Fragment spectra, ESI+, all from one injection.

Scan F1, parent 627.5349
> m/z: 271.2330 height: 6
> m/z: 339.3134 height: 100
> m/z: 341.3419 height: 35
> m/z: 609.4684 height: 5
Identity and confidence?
The ion is C41H71O4+. This scan alone may not settle the call. Much of the strong signal is not assigned to this ion. Retention time: 2991 s.

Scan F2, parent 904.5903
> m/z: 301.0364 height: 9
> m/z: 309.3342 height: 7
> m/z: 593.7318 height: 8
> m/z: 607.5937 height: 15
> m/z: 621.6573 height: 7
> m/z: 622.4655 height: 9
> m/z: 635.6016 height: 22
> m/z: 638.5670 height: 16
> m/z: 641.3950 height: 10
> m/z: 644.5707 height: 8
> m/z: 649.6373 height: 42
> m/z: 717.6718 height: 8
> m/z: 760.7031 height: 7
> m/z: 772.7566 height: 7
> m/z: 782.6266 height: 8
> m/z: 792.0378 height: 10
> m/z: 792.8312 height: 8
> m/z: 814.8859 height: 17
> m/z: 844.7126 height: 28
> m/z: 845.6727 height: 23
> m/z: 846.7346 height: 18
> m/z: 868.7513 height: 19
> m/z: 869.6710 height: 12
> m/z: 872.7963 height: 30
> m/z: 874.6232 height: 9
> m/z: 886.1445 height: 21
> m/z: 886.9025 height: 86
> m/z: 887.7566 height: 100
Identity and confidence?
Ion formula probably C47H87NO13P+. Much of the strong signal is not assigned to this ion. Retention time: 2999 s.

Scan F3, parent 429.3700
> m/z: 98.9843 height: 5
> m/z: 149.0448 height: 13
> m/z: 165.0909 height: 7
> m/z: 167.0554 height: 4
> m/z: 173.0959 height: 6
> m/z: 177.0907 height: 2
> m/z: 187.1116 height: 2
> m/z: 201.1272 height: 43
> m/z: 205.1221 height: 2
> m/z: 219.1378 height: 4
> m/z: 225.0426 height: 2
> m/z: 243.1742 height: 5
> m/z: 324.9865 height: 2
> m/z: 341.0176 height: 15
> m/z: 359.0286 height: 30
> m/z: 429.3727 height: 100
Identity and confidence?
Reads as siloxane background ion. (p = 0.95). Retention time: 2994 s.

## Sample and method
Organism or sample type: Homo sapiens
Mass spectrometer: LTQ Orbitrap Velos
Material: primary lung fibroblasts
Method: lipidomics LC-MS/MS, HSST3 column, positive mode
Treatment: mock infection (control)
Time: 48 h
Study: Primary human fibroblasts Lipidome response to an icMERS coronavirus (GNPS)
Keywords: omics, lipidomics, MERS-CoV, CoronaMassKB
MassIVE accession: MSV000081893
